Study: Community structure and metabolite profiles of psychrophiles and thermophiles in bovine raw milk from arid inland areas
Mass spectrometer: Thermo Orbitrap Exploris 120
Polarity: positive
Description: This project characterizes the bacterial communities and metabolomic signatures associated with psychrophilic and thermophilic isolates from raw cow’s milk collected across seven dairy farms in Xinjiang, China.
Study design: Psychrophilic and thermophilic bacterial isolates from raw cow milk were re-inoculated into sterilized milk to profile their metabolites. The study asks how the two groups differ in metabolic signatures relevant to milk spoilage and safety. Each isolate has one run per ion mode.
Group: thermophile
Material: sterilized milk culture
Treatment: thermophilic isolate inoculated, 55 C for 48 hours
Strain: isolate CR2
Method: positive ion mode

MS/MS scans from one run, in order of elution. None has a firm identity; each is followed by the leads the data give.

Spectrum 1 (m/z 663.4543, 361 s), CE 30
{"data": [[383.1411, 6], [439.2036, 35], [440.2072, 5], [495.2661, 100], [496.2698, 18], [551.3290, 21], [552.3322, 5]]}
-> [M+H]+ of C42H63O4P, probably Tris(2,4-di-tert-butylphenyl)phosphate, CC(C)(C)c1ccc(OP(=O)(Oc2ccc(C(C)(C)C)cc2C(C)(C)C)Oc2ccc(C(C)(C)C)cc2C(C)(C)C)c(C(C)(C)C)c1. Class: Organic phosphoric acids and derivatives. Estimated probability 0.83.
Possible structures for C42H63O4P [M+H]+ (probability): Tris(2,4-di-tert-butylphenyl)phosphate, CC(C)(C)c1ccc(OP(=O)(Oc2ccc(C(C)(C)C)cc2C(C)(C)C)Oc2ccc(C(C)(C)C)cc2C(C)(C)C)c(C(C)(C)C)c1 (0.83) | not listed (0.17)

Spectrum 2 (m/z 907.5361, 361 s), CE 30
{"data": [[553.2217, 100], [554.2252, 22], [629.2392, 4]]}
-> Best ion formula, uncertain: C55H72N4NaO6+. Estimated probability 0.51.
Possible structures for C55H72N4O6 [M+Na]+ (probability): Pheophytin-b, C=Cc1c(C)c2cc3nc(c4c5[nH]c(cc6nc(cc1[nH]2)C(C=O)=C6CC)c(C)c5C(=O)C4C(=O)OC)C(CCC(=O)OCC=C(C)CCCC(C)CCCC(C)CCCC(C)C)C3C (0.13) | not listed (0.87)

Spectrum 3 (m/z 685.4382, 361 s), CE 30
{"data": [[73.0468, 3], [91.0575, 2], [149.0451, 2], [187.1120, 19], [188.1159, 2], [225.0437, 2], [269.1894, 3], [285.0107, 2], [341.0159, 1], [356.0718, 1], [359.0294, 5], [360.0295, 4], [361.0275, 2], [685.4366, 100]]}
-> Reads as siloxane background ion. Estimated probability 0.95.

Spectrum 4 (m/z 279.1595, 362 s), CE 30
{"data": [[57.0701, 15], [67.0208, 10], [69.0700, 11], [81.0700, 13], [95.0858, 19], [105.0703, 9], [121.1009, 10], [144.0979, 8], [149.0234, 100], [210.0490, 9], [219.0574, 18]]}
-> [M+H]+ of C16H22O4; probably Dibutyl phthalate, CCCCOC(=O)c1ccccc1C(=O)OCCCC or a near isomer. Class: Benzene and substituted derivatives. Estimated probability 0.77.
Possible structures for C16H22O4 [M+H]+ (probability): Dibutyl phthalate, CCCCOC(=O)c1ccccc1C(=O)OCCCC (0.77) | Diisobutyl phthalate, CC(C)COC(=O)c1ccccc1C(=O)OCC(C)C (0.06) | not listed (0.17)

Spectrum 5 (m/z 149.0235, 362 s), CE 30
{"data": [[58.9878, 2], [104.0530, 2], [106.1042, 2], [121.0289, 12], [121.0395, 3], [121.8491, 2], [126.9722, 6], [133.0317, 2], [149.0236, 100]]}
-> Best ion formula, uncertain: C8H5O3+.

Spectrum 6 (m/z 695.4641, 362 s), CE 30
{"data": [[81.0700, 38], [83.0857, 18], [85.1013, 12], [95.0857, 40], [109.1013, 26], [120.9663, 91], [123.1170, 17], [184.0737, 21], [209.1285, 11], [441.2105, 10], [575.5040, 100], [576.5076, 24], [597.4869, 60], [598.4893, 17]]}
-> Ion formula C37H69NaO8P+; adduct and structure open.

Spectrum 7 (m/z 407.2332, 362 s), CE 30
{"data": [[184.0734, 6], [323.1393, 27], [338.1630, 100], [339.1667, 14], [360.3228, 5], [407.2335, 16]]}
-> Candidate ion formulas, none certain: C25H31N2O3+ (score 0.73, explains 49%).

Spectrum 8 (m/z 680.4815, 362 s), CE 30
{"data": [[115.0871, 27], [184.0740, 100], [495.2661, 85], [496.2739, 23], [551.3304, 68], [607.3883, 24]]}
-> Best ion formula, uncertain: C42H67NO4P+. Estimated probability 0.66.

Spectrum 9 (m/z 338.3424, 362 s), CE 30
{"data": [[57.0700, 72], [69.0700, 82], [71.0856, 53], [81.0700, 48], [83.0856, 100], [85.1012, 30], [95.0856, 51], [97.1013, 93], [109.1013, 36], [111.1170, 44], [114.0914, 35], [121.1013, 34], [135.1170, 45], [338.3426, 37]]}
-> C22H44NO+; most likely C22H43NO as [M+H]+. No structure assigned. Class: Fatty Acyls. Estimated probability 0.94.

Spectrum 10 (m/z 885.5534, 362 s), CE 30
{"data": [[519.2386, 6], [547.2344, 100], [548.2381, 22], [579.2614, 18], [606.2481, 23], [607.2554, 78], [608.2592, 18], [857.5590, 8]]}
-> [M+H]+ of C55H72N4O6; a weak lead is Pheophytin-b, C=Cc1c(C)c2cc3nc(c4c5[nH]c(cc6nc(cc1[nH]2)C(C=O)=C6CC)c(C)c5C(=O)C4C(=O)OC)C(CCC(=O)OCC=C(C)CCCC(C)CCCC(C)CCCC(C)C)C3C or something close to it. Class: Tetrapyrroles and derivatives. Estimated probability 0.65.
Possible structures for C55H72N4O6 [M+H]+ (probability): Pheophytin-b, C=Cc1c(C)c2cc3nc(c4c5[nH]c(cc6nc(cc1[nH]2)C(C=O)=C6CC)c(C)c5C(=O)C4C(=O)OC)C(CCC(=O)OCC=C(C)CCCC(C)CCCC(C)CCCC(C)C)C3C (0.65) | not listed (0.35)

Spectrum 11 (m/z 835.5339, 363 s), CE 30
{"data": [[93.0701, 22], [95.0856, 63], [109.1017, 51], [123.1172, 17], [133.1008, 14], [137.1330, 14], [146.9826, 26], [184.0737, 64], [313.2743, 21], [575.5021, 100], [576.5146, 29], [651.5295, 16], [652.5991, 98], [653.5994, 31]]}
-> Small ions: 137.1330 C10H17+, 123.1172 C9H15+, 109.1017 C8H13+, 95.0856 C7H11+, 93.0701 C7H9+.

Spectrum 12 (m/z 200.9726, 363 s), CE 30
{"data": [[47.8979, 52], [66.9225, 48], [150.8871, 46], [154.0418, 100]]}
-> Reads as inorganic or metal-containing ion. Estimated probability 0.65.

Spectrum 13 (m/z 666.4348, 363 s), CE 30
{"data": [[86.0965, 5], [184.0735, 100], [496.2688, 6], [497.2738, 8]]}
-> A weak lead: PC 25:1;O2, C33H64NO10P, [M+H]+. Estimated probability 0.80.

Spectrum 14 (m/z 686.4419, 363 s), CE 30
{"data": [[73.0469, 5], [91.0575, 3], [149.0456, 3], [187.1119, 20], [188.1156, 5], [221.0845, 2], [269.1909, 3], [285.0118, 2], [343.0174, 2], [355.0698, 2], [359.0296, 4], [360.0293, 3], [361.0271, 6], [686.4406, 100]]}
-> Small ions: 149.0456 C6H5N4O+. The spectrum may be mixed.

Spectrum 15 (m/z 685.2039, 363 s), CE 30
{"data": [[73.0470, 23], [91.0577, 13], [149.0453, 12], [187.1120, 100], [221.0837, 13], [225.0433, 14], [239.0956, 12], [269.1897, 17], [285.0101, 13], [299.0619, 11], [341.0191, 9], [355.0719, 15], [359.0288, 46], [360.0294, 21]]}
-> Reads as siloxane background ion. Estimated probability 0.95. The spectrum may be mixed.

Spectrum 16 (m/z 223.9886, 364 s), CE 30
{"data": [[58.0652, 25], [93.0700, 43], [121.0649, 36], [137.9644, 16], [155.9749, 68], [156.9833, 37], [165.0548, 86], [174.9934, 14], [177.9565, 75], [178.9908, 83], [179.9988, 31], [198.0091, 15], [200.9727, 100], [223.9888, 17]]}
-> Reads as inorganic or metal-containing ion. This scan alone may not settle the call. Estimated probability 0.78.

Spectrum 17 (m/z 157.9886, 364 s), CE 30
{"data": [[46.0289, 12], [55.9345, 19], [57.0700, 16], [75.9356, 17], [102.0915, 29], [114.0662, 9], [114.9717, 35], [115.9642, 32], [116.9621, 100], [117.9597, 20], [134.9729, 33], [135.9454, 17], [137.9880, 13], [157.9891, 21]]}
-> Reads as inorganic or metal-containing ion. Estimated probability 0.80.

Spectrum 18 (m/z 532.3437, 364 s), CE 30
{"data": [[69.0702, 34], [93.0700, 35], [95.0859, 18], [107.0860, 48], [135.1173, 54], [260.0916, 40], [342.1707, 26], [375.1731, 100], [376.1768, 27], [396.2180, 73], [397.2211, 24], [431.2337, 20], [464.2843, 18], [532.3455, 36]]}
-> Small ions: 135.1173 C10H15+, 107.0860 C8H11+, 95.0859 C7H11+, 93.0700 C7H9+, 69.0702 C5H9+.

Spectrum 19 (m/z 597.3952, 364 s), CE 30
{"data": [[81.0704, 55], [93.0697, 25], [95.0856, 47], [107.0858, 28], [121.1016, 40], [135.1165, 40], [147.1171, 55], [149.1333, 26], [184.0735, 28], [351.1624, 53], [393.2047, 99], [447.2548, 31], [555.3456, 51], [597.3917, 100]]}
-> Best ion formula, uncertain: C40H53O4+. This scan alone may not settle the call. Estimated probability 0.76.

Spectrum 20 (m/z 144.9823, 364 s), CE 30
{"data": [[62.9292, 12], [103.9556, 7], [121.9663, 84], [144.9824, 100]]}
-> Reads as inorganic or metal-containing ion. Estimated probability 0.80.

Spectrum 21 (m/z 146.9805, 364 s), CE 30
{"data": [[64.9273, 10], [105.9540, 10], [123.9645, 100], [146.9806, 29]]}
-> Reads as magnesium adduct ion (MgC2H4N2O2Cl+). Estimated probability 0.69.

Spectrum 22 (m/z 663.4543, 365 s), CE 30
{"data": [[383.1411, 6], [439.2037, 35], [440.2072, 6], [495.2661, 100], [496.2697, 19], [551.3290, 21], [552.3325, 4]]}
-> [M+H]+ of C42H63O4P, probably Tris(2,4-di-tert-butylphenyl)phosphate, CC(C)(C)c1ccc(OP(=O)(Oc2ccc(C(C)(C)C)cc2C(C)(C)C)Oc2ccc(C(C)(C)C)cc2C(C)(C)C)c(C(C)(C)C)c1. Class: Organic phosphoric acids and derivatives. Estimated probability 0.83.
Possible structures for C42H63O4P [M+H]+ (probability): Tris(2,4-di-tert-butylphenyl)phosphate, CC(C)(C)c1ccc(OP(=O)(Oc2ccc(C(C)(C)C)cc2C(C)(C)C)Oc2ccc(C(C)(C)C)cc2C(C)(C)C)c(C(C)(C)C)c1 (0.83) | not listed (0.17)

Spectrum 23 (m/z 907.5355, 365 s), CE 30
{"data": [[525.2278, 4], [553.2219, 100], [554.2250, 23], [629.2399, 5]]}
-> Best ion formula, uncertain: C55H72N4NaO6+. Estimated probability 0.51.
Possible structures for C55H72N4O6 [M+Na]+ (probability): Pheophytin-b, C=Cc1c(C)c2cc3nc(c4c5[nH]c(cc6nc(cc1[nH]2)C(C=O)=C6CC)c(C)c5C(=O)C4C(=O)OC)C(CCC(=O)OCC=C(C)CCCC(C)CCCC(C)CCCC(C)C)C3C (0.13) | not listed (0.87)

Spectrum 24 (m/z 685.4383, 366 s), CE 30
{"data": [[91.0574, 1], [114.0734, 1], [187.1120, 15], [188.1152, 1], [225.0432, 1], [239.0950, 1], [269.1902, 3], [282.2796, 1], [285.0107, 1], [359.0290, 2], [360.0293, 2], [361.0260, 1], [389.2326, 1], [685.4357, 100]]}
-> Reads as siloxane background ion. This scan alone may not settle the call. Estimated probability 0.93.

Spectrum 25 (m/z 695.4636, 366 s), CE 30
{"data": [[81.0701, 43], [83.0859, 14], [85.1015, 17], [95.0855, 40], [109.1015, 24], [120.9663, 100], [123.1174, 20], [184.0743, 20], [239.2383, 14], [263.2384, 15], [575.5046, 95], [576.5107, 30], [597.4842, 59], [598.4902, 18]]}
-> Ion formula C37H69NaO8P+; adduct and structure open.

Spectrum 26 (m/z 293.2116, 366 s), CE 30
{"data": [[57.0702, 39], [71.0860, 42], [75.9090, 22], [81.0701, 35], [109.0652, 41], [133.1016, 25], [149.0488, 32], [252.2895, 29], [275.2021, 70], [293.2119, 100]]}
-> Ion formula C18H29O3+; adduct and structure open. Estimated probability 0.97.
Possible structures for C18H28O3 [M+H]+ (probability): FA 18:4+1O, CCC=CCC1C(=O)C=CC1CCCCCCCC(=O)O (0.34) | not listed (0.66)

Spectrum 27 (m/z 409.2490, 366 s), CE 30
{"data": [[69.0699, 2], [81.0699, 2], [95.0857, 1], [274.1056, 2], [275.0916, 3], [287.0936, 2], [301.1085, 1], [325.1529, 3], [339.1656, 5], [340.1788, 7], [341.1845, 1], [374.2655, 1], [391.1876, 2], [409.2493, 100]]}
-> Small ions: 95.0857 C7H11+, 81.0699 C6H9+, 69.0699 C5H9+.

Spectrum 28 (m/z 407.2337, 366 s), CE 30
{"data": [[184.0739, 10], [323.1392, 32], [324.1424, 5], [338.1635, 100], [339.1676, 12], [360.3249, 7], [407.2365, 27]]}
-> Candidate ion formulas, none certain: C25H31N2O3+ (score 0.72, explains 53%). If right, neutral C25H30N2O3, [M+H]+.

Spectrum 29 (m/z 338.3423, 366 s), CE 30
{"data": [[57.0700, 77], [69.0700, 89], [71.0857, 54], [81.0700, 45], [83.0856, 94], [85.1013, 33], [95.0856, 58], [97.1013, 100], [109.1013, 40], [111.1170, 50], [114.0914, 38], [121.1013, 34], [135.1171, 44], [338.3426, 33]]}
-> C22H44NO+; most likely C22H43NO as [M+H]+. No structure assigned. Class: Fatty Acyls. Estimated probability 0.94.
